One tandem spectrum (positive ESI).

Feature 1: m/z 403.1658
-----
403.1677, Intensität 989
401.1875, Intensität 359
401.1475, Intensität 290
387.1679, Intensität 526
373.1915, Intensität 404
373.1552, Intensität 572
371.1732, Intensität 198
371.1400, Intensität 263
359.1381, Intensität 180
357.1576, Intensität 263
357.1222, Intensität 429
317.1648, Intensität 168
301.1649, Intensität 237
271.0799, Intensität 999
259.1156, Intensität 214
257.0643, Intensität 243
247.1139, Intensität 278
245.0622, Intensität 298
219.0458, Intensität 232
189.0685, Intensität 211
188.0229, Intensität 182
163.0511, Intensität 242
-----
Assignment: Neutral losses: CH2O to 373.1552, CH4O to 371.1400, C2H6O to 357.1222, C3H2O3 to 317.1648. Observed at 92 s.

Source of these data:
Sample origin: Sarcophyton glaucum
Acquired on: maXis
Preparation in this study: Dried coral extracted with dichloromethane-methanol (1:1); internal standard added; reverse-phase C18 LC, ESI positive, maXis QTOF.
Extract: dichloromethane-methanol (1:1)
Method: C18 reverse phase, ESI positive, maXis
Material: soft coral tissue, dried
Genotype: clade D
Latitude and longitude as deposited: 7.54 N, 134.47 E
Title: Sarcophyton coral samples from Palau
Repository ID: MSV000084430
